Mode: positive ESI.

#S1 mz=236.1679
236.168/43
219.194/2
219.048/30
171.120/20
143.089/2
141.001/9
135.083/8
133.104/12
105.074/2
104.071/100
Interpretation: Fragments with one fitting formula: 104.071 C4H10NO2+. Ranked ion formulas (unconfirmed): C11H26NO2S+ (score 0.35, explains 60%). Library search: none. Eluted at 9.8 min. Energy setting: 30.

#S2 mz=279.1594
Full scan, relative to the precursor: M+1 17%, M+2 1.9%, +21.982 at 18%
205.086/2
149.023/100 = C8H5O3+ (loss of C8H18O)
Interpretation: Tentatively Dibutyl phthalate, CCCCOC(=O)c1ccccc1C(=O)OCCCC or a related isomer (C16H22O4, [M+H]+). Eluted at 9.8 min. Energy setting: 30.
Possible structures for C16H22O4 [M+H]+ (probability): Dibutyl phthalate, CCCCOC(=O)c1ccccc1C(=O)OCCCC, p=0.44 | Diisobutyl phthalate, CC(C)COC(=O)c1ccccc1C(=O)OCC(C)C, p=0.05 | Octyl hydrogen phthalate, CCCCCCCCOC(=O)c1ccccc1C(=O)O, p=0.05 | not listed, p=0.46

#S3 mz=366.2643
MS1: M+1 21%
219.198/3
88.112/100 = C5H14N+
88.076/4 = C4H10NO+
Interpretation: Best ion formula, uncertain: C21H36NO4+. Eluted at 9.8 min. Energy setting: 30.

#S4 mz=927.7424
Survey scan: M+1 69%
927.741/100 = C59H100NaO6+ (precursor)
649.519/4
647.503/2
627.536/2 = C41H71O4+
625.522/1
619.471/2
617.458/1 = C41H61O4+
597.492/1
231.923/1
213.176/2
135.117/1 = C10H15+
123.117/1 = C9H15+
121.101/2 = C9H13+
109.101/2 = C8H13+
107.086/2 = C8H11+
103.086/1
103.078/4
97.102/1 = C7H13+
95.086/4 = C7H11+
93.070/2 = C7H9+
81.070/4 = C6H9+
79.054/2 = C6H7+
Interpretation: Best ion formula, uncertain: C59H100NaO6+. Eluted at 9.8 min. Energy setting: 30.

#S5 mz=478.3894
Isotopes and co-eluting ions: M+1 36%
219.192/2
88.112/100 = C5H14N+
Interpretation: Best ion formula, uncertain: C29H52NO4+. Eluted at 9.8 min. Energy setting: 30.

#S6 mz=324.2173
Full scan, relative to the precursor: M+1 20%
305.328/10
216.796/29
205.087/17
149.023/100 = C8H5O3+ (loss of C10H25NO)
142.964/8
80.948/9
Interpretation: Likely Dipentyl phthalate, CCCCCOC(=O)c1ccccc1C(=O)OCCCCC or a close isomer (C18H26O4, [M+NH4]+). Likely class: Benzene and substituted derivatives. A better scan would help confirm this. Eluted at 9.8 min. Energy setting: 30.

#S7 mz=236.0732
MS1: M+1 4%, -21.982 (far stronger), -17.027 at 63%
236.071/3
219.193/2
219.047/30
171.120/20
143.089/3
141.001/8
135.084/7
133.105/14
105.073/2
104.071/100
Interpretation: Losses from the precursor: NH3 to 219.047. Fragments with one fitting formula: 104.071 C4H10NO2+. Formula: undetermined. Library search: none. Eluted at 9.8 min. Energy setting: 30.

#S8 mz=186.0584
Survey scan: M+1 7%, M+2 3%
186.058/100 = C8H12NO2S+ (precursor)
168.048/2 = C8H10NOS+ (loss of H2O)
106.065/6 = C7H8N+ (loss of CH4O2S)
93.057/1 = C6H7N+•
Interpretation: Best ion formula, uncertain: C8H12NO2S+. The call may need more than this one scan. Eluted at 9.8 min. Energy setting: 30.

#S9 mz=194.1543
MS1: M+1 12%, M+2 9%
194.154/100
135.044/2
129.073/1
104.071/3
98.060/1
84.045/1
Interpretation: Best ion formula, uncertain: C12H20NO+. The call may need more than this one scan. Eluted at 9.8 min. Energy setting: 30.

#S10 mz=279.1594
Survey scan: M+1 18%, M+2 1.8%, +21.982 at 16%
205.086/2
149.023/100 = C8H5O3+ (loss of C8H18O)
Interpretation: Tentatively Dibutyl phthalate, CCCCOC(=O)c1ccccc1C(=O)OCCCC or a related isomer (C16H22O4, [M+H]+). Eluted at 9.8 min. Energy setting: 30.
Possible structures for C16H22O4 [M+H]+ (probability): Dibutyl phthalate, CCCCOC(=O)c1ccccc1C(=O)OCCCC, p=0.44 | Diisobutyl phthalate, CC(C)COC(=O)c1ccccc1C(=O)OCC(C)C, p=0.06 | Octyl hydrogen phthalate, CCCCCCCCOC(=O)c1ccccc1C(=O)O, p=0.05 | not listed, p=0.45

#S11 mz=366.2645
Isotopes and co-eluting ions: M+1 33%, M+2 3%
219.183/2
88.112/100 = C5H14N+
88.076/4 = C4H10NO+
Interpretation: Best ion formula, uncertain: C21H36NO4+. Eluted at 9.8 min. Energy setting: 30.

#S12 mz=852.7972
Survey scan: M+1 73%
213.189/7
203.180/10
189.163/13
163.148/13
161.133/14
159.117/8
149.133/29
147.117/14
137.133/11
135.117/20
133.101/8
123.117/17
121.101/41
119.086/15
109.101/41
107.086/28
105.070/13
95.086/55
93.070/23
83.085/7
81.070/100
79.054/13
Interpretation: Fragments with one fitting formula: 163.148 C12H19+, 161.133 C12H17+, 159.117 C12H15+, 149.133 C11H17+, 147.117 C11H15+, 137.133 C10H17+, 135.117 C10H15+, 133.101 C10H13+, 123.117 C9H15+, 121.101 C9H13+, 119.086 C9H11+, 109.101 C8H13+, 107.086 C8H11+, 105.070 C8H9+, 95.086 C7H11+, 93.070 C7H9+, 83.085 C6H11+, 81.070 C6H9+, 79.054 C6H7+. Formula: undetermined. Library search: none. Eluted at 9.8 min. Energy setting: 30.

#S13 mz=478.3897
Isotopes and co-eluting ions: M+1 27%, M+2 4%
219.199/2
88.112/100 = C5H14N+
Interpretation: Best ion formula, uncertain: C29H52NO4+. Eluted at 9.8 min. Energy setting: 30.

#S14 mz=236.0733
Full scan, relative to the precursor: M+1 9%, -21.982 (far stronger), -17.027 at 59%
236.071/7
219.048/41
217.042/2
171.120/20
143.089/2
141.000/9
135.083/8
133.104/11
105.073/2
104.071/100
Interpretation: Losses from the precursor: NH3 to 219.048. Fragments with one fitting formula: 104.071 C4H10NO2+. Formula: undetermined. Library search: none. Eluted at 9.8 min. Energy setting: 30.

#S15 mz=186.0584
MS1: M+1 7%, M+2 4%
186.058/100 = C8H12NO2S+ (precursor)
168.048/2 = C8H10NOS+ (loss of H2O)
106.065/6 = C7H8N+ (loss of CH4O2S)
93.058/1 = C6H7N+•
Interpretation: Best ion formula, uncertain: C8H12NO2S+. The call may need more than this one scan. Eluted at 9.8 min. Energy setting: 30.

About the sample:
Species: Arabidopsis thaliana
Mass spectrometer: Thermo Q Exactive HF hybrid Orbitrap
Material: plant tissue
Method: lipidomics, CSH C18, positive mode
Study: Arabidopsis Nit1 knockout metabolomics
Repository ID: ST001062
